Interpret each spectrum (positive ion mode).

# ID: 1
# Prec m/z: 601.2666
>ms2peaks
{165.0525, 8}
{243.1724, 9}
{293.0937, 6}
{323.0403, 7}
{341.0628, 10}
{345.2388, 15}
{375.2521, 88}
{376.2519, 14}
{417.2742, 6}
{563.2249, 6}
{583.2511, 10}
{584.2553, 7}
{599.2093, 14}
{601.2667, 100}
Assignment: Tentative composition C27H46NaO11S+. A better scan would help confirm this. Eluted at 6.5 min.
Peak assignments: 601.2667 precursor; 345.2388 C20H34NaO3+; 243.1724 C15H24NaO+; 165.0525 C7H10NaO3+

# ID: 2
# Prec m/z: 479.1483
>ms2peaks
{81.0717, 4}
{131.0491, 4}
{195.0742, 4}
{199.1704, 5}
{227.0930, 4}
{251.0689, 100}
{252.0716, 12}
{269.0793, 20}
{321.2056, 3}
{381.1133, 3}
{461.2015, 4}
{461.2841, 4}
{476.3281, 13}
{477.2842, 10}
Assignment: The ion is C28H24NaO6+. A better scan would help confirm this. Eluted at 6.5 min.

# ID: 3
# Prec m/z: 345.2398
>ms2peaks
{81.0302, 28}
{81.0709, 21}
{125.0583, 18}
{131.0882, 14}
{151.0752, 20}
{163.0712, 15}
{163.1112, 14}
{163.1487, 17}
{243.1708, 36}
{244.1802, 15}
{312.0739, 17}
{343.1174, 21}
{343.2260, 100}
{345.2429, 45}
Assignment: Tentative composition C20H34NaO3+. Eluted at 6.5 min.

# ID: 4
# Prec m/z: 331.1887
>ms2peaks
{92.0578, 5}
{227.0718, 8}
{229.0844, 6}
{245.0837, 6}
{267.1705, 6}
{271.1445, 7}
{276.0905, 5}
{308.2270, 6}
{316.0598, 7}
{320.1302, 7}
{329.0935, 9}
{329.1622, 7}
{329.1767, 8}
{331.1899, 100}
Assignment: Tentative composition C18H28NaO4+. A better scan would help confirm this. Eluted at 6.5 min.

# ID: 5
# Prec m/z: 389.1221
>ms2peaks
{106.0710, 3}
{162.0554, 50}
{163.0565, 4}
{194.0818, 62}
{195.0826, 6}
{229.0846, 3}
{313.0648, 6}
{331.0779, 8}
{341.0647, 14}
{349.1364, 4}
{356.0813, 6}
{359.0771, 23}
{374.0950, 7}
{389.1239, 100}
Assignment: The ion is C20H21O8+. A better scan would help confirm this. Eluted at 6.5 min.

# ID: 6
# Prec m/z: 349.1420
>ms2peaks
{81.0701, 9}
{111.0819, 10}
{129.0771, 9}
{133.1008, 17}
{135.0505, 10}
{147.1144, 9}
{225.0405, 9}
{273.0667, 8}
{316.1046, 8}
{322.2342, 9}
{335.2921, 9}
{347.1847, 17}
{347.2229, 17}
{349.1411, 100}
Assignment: Fragments with one fitting formula: 133.1008 C10H13+, 81.0701 C6H9+. No formula scored well. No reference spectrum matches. Eluted at 6.6 min.

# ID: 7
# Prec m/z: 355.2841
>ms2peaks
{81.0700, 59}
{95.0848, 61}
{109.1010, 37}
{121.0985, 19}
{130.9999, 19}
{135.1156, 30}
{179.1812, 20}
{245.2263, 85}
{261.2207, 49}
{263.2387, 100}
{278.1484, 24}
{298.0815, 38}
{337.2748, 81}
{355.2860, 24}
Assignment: The ion is C21H39O4+. Eluted at 6.6 min.

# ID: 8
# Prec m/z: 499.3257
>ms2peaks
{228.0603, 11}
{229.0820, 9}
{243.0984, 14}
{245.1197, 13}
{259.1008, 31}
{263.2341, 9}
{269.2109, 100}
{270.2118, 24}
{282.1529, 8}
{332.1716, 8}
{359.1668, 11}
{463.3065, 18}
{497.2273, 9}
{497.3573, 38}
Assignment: Tentative composition C27H47O8+. A better scan would help confirm this. Eluted at 6.6 min.

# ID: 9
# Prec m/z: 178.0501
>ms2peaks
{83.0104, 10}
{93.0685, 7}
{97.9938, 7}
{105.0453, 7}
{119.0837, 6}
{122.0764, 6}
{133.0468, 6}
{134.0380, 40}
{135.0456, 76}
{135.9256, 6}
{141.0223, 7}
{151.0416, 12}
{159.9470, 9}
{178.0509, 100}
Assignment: Tentative composition C9H8NO3+. A better scan would help confirm this. Much of the strong signal is not assigned to this ion. Eluted at 6.6 min.

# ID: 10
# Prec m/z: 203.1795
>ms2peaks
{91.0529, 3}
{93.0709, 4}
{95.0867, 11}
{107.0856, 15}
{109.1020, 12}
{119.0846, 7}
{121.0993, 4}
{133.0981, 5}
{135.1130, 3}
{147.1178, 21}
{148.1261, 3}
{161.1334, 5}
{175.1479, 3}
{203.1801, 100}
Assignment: The ion is C15H23+. A better scan would help confirm this. Eluted at 6.7 min.

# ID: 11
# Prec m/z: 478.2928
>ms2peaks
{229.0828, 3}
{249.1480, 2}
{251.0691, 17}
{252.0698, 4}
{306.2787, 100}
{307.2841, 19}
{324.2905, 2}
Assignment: Tentatively GP-NAE 18:2, CCCCCC=CCC=CCCCCCCCC(=O)NCCOP(=O)(O)OCC(O)CO or a related isomer (C23H44NO7P, [M+H]+). Eluted at 6.7 min.
Peak assignments: 306.2787 C20H36NO+
Ranked candidates for C23H44NO7P [M+H]+: GP-NAE 18:2, CCCCCC=CCC=CCCCCCCCC(=O)NCCOP(=O)(O)OCC(O)CO: 0.65; none of these: 0.35

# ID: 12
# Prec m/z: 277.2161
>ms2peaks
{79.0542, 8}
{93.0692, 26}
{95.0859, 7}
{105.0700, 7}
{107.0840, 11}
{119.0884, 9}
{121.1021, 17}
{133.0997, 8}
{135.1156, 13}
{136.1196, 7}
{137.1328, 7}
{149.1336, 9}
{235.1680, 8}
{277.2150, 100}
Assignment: The ion is C18H29O2+. Eluted at 6.7 min.

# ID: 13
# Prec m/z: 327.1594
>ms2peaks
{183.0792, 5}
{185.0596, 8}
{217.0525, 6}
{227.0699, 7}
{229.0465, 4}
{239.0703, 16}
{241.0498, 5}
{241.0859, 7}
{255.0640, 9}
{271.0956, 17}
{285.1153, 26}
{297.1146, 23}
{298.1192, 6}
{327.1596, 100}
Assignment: Tentative composition C20H23O4+. A better scan would help confirm this. Eluted at 6.7 min.

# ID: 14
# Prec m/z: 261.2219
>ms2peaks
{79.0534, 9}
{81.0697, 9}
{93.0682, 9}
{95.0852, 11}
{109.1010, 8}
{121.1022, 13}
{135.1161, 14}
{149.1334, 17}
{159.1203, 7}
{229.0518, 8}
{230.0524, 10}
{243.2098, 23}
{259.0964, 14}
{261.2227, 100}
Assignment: The ion is C18H29O+. May be an in-source fragment. Eluted at 6.8 min.

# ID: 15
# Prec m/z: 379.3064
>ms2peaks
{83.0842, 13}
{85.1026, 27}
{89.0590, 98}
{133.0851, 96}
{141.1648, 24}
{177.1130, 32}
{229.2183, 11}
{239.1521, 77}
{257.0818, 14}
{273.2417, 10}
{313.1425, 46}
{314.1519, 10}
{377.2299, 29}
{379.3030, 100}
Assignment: Tentative composition C20H43O6+. A better scan would help confirm this. Eluted at 6.8 min.

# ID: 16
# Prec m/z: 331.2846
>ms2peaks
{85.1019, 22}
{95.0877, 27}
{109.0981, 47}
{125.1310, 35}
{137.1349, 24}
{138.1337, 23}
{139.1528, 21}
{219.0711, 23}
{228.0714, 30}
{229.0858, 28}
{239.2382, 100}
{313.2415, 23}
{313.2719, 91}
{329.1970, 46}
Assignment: The ion is C19H39O4+. Much of the strong signal is not assigned to this ion. Eluted at 6.9 min.

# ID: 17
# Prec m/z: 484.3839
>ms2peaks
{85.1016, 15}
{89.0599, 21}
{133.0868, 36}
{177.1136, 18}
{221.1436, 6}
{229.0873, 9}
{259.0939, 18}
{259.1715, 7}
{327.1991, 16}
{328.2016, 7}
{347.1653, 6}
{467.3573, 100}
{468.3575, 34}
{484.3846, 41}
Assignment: Ion C24H54NO8+, likely [M+NH4]+ of C24H50O8; structure open. A better scan would help confirm this. Eluted at 6.9 min.
Peak assignments: 484.3846 precursor; 467.3573 C24H51O8+ (loss of NH3); 133.0868 C6H13O3+; 89.0599 C4H9O2+; 85.1016 C6H13+
Ranked candidates for C24H50O8 [M+NH4]+: CCCCCCCCCCOCCOCCOCCOCCOCCOCCOCCO: 0.24; CCCCCCCCCCC(O)COCCOCCOCCOCCOCCOCCO: 0.04; none of these: 0.72

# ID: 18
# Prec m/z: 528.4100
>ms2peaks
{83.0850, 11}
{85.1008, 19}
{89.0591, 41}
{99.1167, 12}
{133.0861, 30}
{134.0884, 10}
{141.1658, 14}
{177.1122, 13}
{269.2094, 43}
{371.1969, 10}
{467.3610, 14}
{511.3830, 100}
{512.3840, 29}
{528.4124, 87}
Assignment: Tentatively CCCCCCCCCCOCCOCCOCCOCCOCCOCCOCCOCCO or a related isomer (C26H54O9, [M+NH4]+). Eluted at 6.9 min.
Peak assignments: 528.4124 precursor; 511.3830 C26H55O9+ (loss of NH3); 177.1122 C8H17O4+; 133.0861 C6H13O3+; 99.1167 C7H15+; 89.0591 C4H9O2+; 85.1008 C6H13+; 83.0850 C6H11+
Ranked candidates for C26H54O9 [M+NH4]+: CCCCCCCCCCOCCOCCOCCOCCOCCOCCOCCOCCO: 0.68; none of these: 0.32

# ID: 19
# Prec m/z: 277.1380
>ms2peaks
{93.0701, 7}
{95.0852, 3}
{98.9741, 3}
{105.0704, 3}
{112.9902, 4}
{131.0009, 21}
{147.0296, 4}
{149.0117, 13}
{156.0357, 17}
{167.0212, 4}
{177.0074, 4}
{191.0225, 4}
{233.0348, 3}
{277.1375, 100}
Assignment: Fragments with one fitting formula: 105.0704 C8H9+, 95.0852 C7H11+, 93.0701 C7H9+. No formula scored well. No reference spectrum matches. Eluted at 6.9 min.

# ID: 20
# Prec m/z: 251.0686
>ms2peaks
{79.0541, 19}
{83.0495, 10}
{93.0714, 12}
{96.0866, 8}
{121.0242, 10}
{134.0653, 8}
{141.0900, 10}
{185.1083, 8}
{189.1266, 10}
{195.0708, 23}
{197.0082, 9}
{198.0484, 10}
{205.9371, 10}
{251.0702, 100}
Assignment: Fragments with one fitting formula: 83.0495 C5H7O+, 79.0541 C6H7+. No formula scored well. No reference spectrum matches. Eluted at 7.0 min.

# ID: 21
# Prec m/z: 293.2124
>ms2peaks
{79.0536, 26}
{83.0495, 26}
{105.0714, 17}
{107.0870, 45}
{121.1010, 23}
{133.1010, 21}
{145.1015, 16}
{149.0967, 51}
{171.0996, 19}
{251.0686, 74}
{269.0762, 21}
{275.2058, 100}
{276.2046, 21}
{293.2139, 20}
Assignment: Tentative composition C18H29O3+. Eluted at 7.0 min.

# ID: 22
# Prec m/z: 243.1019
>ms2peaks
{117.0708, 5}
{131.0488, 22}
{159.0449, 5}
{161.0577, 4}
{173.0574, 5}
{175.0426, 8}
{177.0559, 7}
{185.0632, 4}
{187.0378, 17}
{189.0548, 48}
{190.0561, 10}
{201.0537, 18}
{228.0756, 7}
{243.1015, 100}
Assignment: Ion C15H15O3+, likely [M+H]+ of C15H14O3; structure open. A better scan would help confirm this. Eluted at 7.0 min.
Peak assignments: 243.1015 precursor; 201.0537 C12H9O3+ (loss of C3H6); 189.0548 C11H9O3+ (loss of C4H6); 159.0449 C10H7O2+ (loss of C5H8O); 131.0488 C9H7O+; 117.0708 C9H9+
Ranked candidates: Meranzin, COc1ccc2ccc(=O)oc2c1CC(O)C(C)(C)O as [M+H-2H2O]+: 0.12; Auraptenol, C=C(C)C(O)Cc1c(OC)ccc2ccc(=O)oc12 as [M+H-H2O]+: 0.04; Micromarin F, COc1ccc2ccc(=O)oc2c1CC=C(C)CO as [M+H-H2O]+: 0.03; 8-(2,3-dihydroxypentyl)-7-methoxychromen-2-one, CCC(O)C(O)Cc1c(OC)ccc2ccc(=O)oc12 as [M+H-2H2O]+: 0.03; none of these: 0.78

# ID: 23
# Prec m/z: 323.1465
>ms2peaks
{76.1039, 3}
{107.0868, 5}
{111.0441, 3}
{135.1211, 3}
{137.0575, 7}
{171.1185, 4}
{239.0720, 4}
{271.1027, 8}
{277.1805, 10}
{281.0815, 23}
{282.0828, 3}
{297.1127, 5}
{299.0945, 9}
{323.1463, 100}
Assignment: Tentative composition C15H24NaO6+. May be an in-source fragment. Eluted at 7.1 min.

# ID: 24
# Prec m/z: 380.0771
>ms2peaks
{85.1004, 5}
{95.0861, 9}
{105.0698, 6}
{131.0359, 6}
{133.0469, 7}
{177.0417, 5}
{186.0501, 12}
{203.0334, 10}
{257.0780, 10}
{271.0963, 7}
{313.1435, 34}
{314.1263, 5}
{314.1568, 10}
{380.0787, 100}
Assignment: The ion is C18H16ClN3NaO3+. Another ion of the same compound would help confirm this. Eluted at 7.1 min.

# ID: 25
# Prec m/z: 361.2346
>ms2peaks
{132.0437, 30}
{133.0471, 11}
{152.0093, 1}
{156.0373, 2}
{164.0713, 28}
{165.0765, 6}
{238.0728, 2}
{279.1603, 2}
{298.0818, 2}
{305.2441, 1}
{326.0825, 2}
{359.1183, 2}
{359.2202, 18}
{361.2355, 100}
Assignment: Tentative composition C20H34NaO4+. A better scan would help confirm this. Eluted at 7.1 min.

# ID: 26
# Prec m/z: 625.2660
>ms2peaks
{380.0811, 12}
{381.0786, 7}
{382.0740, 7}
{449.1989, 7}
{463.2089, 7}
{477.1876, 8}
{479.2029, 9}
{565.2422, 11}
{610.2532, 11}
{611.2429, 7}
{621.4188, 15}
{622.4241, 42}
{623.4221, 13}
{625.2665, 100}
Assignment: The ion is C35H37N4O7+. A better scan would help confirm this. Eluted at 7.1 min.

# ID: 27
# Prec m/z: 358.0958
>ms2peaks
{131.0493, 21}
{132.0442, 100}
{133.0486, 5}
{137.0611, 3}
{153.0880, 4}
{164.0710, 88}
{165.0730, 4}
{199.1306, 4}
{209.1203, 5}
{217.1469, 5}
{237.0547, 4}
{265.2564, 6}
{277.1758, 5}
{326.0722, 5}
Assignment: [M+H]+ of C18H16ClN3O3, probably COC(=O)Nc1ccccc1COc1ccn(-c2ccc(Cl)cc2)n1. Eluted at 7.1 min.
Peak assignments: 164.0710 C9H10NO2+ (*Cc1ccccc1NC(=O)OC); 132.0442 C8H6NO+; 131.0493 C9H7O+
Ranked candidates for C18H16ClN3O3 [M+H]+: COC(=O)Nc1ccccc1COc1ccn(-c2ccc(Cl)cc2)n1: 0.72; none of these: 0.28

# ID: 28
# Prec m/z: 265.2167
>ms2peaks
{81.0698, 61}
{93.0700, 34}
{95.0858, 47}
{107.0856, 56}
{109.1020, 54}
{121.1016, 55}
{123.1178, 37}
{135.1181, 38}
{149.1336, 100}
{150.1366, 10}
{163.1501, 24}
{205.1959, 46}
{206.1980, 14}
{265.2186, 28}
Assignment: The ion is C17H29O2+. Eluted at 7.1 min.
Peak assignments: 265.2186 precursor; 205.1959 C15H25+ (loss of C2H4O2); 121.1016 C9H13+; 109.1020 C8H13+; 107.0856 C8H11+; 95.0858 C7H11+; 93.0700 C7H9+; 81.0698 C6H9+

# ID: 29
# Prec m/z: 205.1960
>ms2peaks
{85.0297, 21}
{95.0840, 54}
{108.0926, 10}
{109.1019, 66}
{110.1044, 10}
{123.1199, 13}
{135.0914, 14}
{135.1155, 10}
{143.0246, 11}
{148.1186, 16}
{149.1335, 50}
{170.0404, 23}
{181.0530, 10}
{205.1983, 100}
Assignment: Neutral losses: C4H8 to 149.1335. Fragments with one fitting formula: 109.1019 C8H13+. No formula scored well. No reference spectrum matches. Eluted at 7.2 min.

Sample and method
Organism or sample type: Citrus sinensis
Instrument: maXis 4G
Preparation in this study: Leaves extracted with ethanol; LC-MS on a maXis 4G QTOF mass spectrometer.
Material: leaf
Extract: ethanol
Method: maXis 4G LC-MS
Dataset: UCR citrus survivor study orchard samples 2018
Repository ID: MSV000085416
